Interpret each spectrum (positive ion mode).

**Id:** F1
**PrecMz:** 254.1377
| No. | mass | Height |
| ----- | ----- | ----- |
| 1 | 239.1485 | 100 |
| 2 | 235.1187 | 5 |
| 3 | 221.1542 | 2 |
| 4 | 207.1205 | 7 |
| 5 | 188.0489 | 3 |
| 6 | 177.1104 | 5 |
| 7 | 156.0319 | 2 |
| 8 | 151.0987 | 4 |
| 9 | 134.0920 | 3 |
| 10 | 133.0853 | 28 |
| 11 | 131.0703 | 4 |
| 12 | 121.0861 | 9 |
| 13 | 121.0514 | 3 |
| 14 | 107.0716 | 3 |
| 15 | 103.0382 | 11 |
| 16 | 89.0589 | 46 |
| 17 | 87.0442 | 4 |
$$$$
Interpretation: Low-mass fragments fit 121.0861 C5H13O3+, 103.0382 C4H7O3+, 89.0589 C4H9O2+. Commonly read as 89.0589 (polyethylene glycol unit), though other structures fit. Eluted at 1.8 min.

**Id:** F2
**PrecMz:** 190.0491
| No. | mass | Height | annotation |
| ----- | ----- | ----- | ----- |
| 1 | 190.0482 | 100 | C10H8NO3+ (precursor) |
| 2 | 174.0564 | 4 |  |
| 3 | 172.0389 | 8 | C10H6NO2+ (H2O lost) |
| 4 | 167.9767 | 4 |  |
| 5 | 166.9090 | 3 |  |
| 6 | 163.0561 | 5 |  |
| 7 | 162.0549 | 76 | C9H8NO2+ (CO lost) |
| 8 | 158.0478 | 3 |  |
| 9 | 149.0909 | 4 |  |
| 10 | 145.0804 | 3 |  |
| 11 | 145.0177 | 3 |  |
| 12 | 144.0408 | 12 |  |
| 13 | 127.0757 | 4 |  |
| 14 | 120.9694 | 3 |  |
| 15 | 116.0491 | 7 | C8H6N+ (C2H2O3 lost) |
| 16 | 116.0315 | 4 |  |
| 17 | 110.0706 | 3 |  |
| 18 | 86.0877 | 6 |  |
$$$$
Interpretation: [M+H]+ of C10H7NO3; best candidate, uncertain: Kynurenic acid, O=C(O)c1cc(=O)c2ccccc2[nH]1. A better scan would help confirm this. Eluted at 1.8 min.
Chance of each structure for C10H7NO3 [M+H]+: Kynurenic acid, O=C(O)c1cc(=O)c2ccccc2[nH]1 0.53; 8-hydroxy-2-quinolinecarboxylic acid, O=C(O)c1ccc2cccc(O)c2n1 0.10; something else 0.37

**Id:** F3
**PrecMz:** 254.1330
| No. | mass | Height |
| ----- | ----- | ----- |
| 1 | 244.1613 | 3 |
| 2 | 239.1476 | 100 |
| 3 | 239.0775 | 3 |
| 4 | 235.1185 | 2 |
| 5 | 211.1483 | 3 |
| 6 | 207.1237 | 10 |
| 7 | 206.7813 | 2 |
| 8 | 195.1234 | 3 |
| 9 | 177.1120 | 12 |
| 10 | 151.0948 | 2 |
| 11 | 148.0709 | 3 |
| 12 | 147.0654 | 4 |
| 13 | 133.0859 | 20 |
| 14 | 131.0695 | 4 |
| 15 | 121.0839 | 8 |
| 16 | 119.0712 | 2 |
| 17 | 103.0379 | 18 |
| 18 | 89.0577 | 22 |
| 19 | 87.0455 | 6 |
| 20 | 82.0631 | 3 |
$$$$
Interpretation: Low-mass fragments fit 103.0379 C4H7O3+. Eluted at 1.8 min.

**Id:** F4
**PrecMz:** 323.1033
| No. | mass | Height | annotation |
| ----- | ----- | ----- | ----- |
| 1 | 323.1024 | 16 | C18H15N2O4+ (precursor) |
| 2 | 321.1502 | 19 |  |
| 3 | 312.0078 | 10 |  |
| 4 | 295.1078 | 26 | C17H15N2O3+ (CO lost) |
| 5 | 280.0947 | 7 | C17H14NO3+ (HNCO lost) |
| 6 | 279.1070 | 7 |  |
| 7 | 278.1001 | 18 |  |
| 8 | 277.0956 | 100 | C17H13N2O2+ (CH2O2 lost) |
| 9 | 256.2834 | 10 |  |
| 10 | 251.0835 | 39 |  |
| 11 | 243.0972 | 9 |  |
| 12 | 233.0730 | 15 |  |
| 13 | 219.0955 | 9 |  |
| 14 | 204.0481 | 8 |  |
| 15 | 189.0405 | 7 |  |
| 16 | 181.0393 | 10 |  |
| 17 | 165.0308 | 7 |  |
| 18 | 145.0168 | 7 |  |
| 19 | 142.1371 | 8 |  |
| 20 | 138.0869 | 8 |  |
| 21 | 129.0673 | 7 |  |
| 22 | 121.0270 | 10 | C7H5O2+ |
$$$$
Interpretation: C18H15N2O4+; most likely C18H14N2O4 as [M+H]+. No structure assigned. A better scan would help confirm this. Eluted at 1.8 min.

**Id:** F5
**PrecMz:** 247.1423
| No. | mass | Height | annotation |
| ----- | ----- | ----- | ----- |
| 1 | 247.1419 | 20 | C14H19N2O2+ (precursor) |
| 2 | 236.9748 | 9 |  |
| 3 | 233.0521 | 7 |  |
| 4 | 229.1883 | 8 |  |
| 5 | 229.0880 | 7 |  |
| 6 | 228.9998 | 7 |  |
| 7 | 218.0206 | 8 |  |
| 8 | 209.0811 | 9 |  |
| 9 | 193.1276 | 6 |  |
| 10 | 189.0811 | 11 |  |
| 11 | 188.0698 | 100 | C11H10NO2+ (C3H9N lost) |
| 12 | 188.0338 | 7 |  |
| 13 | 171.0539 | 6 |  |
| 14 | 156.9770 | 17 |  |
| 15 | 152.0010 | 11 |  |
| 16 | 146.0608 | 52 |  |
| 17 | 143.0739 | 6 |  |
| 18 | 142.0706 | 7 |  |
| 19 | 129.0704 | 7 |  |
| 20 | 120.0790 | 15 | C8H10N+ |
| 21 | 117.0688 | 8 | C9H9+ |
| 22 | 112.0737 | 7 |  |
$$$$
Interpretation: Composition C14H19N2O2+; not identified further. A better scan would help confirm this. Eluted at 1.8 min.

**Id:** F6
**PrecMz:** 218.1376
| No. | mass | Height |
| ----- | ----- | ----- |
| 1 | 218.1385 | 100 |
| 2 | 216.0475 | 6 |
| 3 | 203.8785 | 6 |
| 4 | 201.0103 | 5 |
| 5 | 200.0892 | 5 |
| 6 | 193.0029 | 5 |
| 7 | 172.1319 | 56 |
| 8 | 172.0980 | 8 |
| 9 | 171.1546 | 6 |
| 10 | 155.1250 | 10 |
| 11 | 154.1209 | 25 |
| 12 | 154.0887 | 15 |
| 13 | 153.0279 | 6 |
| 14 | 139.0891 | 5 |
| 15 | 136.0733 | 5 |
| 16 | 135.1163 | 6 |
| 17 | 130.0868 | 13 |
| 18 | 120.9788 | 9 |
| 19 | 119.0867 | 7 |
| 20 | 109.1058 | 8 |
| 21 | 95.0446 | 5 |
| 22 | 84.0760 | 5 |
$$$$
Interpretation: Composition C10H20NO4+; not identified further. Eluted at 1.8 min.

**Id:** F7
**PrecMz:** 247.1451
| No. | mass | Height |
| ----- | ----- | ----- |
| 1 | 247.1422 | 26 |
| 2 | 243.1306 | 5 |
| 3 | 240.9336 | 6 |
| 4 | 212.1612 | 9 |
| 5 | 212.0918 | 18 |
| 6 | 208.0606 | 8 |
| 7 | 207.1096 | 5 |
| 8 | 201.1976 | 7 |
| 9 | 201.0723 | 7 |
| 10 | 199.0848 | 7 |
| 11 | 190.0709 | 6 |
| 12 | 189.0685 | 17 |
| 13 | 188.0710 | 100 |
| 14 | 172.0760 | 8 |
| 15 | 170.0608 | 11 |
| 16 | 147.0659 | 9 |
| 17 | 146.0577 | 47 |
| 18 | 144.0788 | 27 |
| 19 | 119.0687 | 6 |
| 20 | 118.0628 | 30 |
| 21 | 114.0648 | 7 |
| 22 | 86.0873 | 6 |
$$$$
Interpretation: Composition C14H19N2O2+; not identified further. A better scan would help confirm this. Eluted at 1.8 min.

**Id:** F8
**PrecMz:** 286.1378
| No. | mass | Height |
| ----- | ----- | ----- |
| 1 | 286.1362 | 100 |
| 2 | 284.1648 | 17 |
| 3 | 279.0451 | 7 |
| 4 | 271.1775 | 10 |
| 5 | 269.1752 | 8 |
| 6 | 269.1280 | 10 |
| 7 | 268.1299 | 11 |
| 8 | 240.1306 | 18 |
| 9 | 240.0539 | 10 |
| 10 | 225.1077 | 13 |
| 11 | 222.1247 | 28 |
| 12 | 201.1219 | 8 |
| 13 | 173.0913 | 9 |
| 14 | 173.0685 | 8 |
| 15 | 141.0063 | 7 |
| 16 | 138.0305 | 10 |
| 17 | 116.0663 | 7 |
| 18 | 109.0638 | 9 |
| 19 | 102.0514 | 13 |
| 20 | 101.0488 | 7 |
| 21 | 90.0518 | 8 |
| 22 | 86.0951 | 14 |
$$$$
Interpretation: Neutral losses: CH2O2 to 240.1306. Low-mass fragments fit 86.0951 C5H12N+. Commonly read as 86.0951 (leucine or isoleucine immonium), though other structures fit. Eluted at 1.9 min.

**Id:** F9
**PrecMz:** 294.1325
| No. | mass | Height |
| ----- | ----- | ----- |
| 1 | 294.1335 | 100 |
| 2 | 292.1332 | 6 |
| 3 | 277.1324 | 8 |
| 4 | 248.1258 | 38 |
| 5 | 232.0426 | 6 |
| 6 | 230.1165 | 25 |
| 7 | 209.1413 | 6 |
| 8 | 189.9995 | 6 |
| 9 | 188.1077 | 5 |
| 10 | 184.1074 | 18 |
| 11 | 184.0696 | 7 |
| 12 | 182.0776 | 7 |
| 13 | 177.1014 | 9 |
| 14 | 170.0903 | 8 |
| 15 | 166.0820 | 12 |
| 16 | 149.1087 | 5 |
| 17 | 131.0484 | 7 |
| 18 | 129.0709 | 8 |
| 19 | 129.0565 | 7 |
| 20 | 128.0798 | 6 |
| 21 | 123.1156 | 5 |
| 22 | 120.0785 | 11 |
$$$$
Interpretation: Ion formula probably C15H20NO5+. Eluted at 1.9 min.

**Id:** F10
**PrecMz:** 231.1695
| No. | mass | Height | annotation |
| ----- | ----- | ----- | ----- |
| 1 | 229.1561 | 15 |  |
| 2 | 213.0744 | 12 |  |
| 3 | 200.9896 | 6 |  |
| 4 | 195.1475 | 8 | C11H19N2O+ (2 H2O lost) |
| 5 | 195.0925 | 8 |  |
| 6 | 186.1105 | 11 | C9H16NO3+ (C2H7N lost) |
| 7 | 185.1618 | 15 |  |
| 8 | 183.0293 | 6 |  |
| 9 | 179.0268 | 7 |  |
| 10 | 177.0975 | 9 |  |
| 11 | 174.0999 | 7 |  |
| 12 | 155.0518 | 9 |  |
| 13 | 148.0579 | 6 |  |
| 14 | 133.1053 | 9 |  |
| 15 | 130.0466 | 9 |  |
| 16 | 124.0731 | 6 |  |
| 17 | 118.0744 | 6 |  |
| 18 | 117.0737 | 44 |  |
| 19 | 117.0536 | 7 | C5H9O3+ |
| 20 | 116.0694 | 100 | C5H10NO2+ |
| 21 | 87.0993 | 12 |  |
| 22 | 86.0956 | 52 | C5H12N+ |
$$$$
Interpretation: C11H23N2O3+; most likely C11H22N2O3 as [M+H]+. No structure assigned. Class: Carboxylic acids and derivatives. Eluted at 1.9 min.

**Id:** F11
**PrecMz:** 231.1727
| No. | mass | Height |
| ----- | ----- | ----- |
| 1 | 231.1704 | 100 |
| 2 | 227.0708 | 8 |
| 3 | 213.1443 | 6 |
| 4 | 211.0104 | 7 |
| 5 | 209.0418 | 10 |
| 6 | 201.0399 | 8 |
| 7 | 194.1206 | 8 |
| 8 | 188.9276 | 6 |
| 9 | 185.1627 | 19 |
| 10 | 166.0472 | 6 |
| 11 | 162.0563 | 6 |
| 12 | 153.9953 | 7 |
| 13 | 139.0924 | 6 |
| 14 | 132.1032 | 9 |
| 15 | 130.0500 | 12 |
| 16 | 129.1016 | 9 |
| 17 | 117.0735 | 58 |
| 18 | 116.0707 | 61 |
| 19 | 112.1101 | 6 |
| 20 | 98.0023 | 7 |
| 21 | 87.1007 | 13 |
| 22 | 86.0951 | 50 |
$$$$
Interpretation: Unknown. Eluted at 1.9 min.

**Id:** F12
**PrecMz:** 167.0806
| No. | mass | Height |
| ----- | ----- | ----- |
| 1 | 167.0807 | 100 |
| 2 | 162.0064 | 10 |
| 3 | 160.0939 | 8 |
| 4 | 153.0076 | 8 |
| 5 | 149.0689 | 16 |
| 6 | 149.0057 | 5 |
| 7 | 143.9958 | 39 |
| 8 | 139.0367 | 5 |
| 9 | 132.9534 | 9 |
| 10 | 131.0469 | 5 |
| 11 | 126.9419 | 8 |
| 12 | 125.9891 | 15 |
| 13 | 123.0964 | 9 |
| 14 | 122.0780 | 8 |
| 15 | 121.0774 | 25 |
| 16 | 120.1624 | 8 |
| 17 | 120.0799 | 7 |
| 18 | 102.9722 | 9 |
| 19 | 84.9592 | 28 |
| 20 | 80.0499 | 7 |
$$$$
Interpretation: Ion formula probably C8H11N2O2+. A better scan would help confirm this. Eluted at 1.9 min.

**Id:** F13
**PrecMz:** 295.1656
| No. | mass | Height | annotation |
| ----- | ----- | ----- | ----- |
| 1 | 295.1636 | 26 | C15H23N2O4+ (precursor) |
| 2 | 286.1344 | 3 |  |
| 3 | 278.1444 | 9 |  |
| 4 | 264.0153 | 3 |  |
| 5 | 250.9299 | 3 |  |
| 6 | 249.1565 | 3 |  |
| 7 | 248.0726 | 4 |  |
| 8 | 232.0633 | 6 |  |
| 9 | 222.0600 | 3 |  |
| 10 | 166.0879 | 3 |  |
| 11 | 147.0454 | 4 |  |
| 12 | 137.0757 | 10 |  |
| 13 | 136.0746 | 100 | C8H10NO+ |
| 14 | 121.0632 | 7 | C8H9O+ |
| 15 | 120.0801 | 9 | C8H10N+ |
| 16 | 120.0490 | 3 |  |
| 17 | 119.0517 | 10 |  |
| 18 | 88.0737 | 3 |  |
| 19 | 87.0535 | 3 |  |
| 20 | 86.0960 | 11 | C5H12N+ |
| 21 | 84.0790 | 6 |  |
| 22 | 84.0441 | 4 | C4H6NO+ |
$$$$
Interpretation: [M+H]+ of C15H22N2O4; a weak lead is H-Tyr-Leu-OH, CC(C)CC(NC(=O)C(N)Cc1ccc(O)cc1)C(=O)O or something close to it. Class: Carboxylic acids and derivatives. Eluted at 2.1 min.

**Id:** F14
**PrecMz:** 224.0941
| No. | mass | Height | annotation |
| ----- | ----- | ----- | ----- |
| 1 | 214.0997 | 8 |  |
| 2 | 210.0095 | 9 |  |
| 3 | 207.0384 | 10 |  |
| 4 | 205.0967 | 6 |  |
| 5 | 199.1529 | 7 |  |
| 6 | 193.1549 | 7 |  |
| 7 | 184.0790 | 7 |  |
| 8 | 179.1261 | 6 |  |
| 9 | 179.0342 | 12 |  |
| 10 | 178.0364 | 8 |  |
| 11 | 164.0797 | 6 |  |
| 12 | 150.1351 | 7 |  |
| 13 | 147.0538 | 7 |  |
| 14 | 141.9654 | 7 |  |
| 15 | 135.1173 | 7 |  |
| 16 | 129.1026 | 10 |  |
| 17 | 128.0179 | 8 |  |
| 18 | 126.0222 | 100 | C2H8NO3S+ (C6H10O lost) |
| 19 | 121.9985 | 7 |  |
| 20 | 120.0801 | 7 | C8H10N+ |
| 21 | 99.0799 | 6 | C6H11O+ |
| 22 | 91.0509 | 7 |  |
$$$$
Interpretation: [M+H]+ of C8H17NO4S; best candidate, uncertain: hexanoyltaurine, CCCCCC(=O)NCCS(=O)(=O)O. Class: Fatty Acyls. Eluted at 2.1 min.
Chance of each structure for C8H17NO4S [M+H]+: hexanoyltaurine, CCCCCC(=O)NCCS(=O)(=O)O 0.52; something else 0.48

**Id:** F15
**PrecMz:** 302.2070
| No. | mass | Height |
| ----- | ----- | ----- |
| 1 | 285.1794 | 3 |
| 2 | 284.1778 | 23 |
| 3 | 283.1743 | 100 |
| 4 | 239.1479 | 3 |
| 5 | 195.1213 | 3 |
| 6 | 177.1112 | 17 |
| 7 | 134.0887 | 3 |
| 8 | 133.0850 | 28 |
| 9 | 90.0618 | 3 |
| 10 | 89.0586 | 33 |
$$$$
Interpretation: Likely magnesium adduct ion: MgC16H31O2Na+. Eluted at 2.1 min.

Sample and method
Organism or sample type: Homo sapiens
Instrument: maXis
Study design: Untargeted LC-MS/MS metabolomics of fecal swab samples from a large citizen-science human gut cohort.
Clinical group: unhealthy (not otherwise specified)
Material: feces
Extract: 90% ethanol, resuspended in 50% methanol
Data set: AmericanGut3K dataset
MassIVE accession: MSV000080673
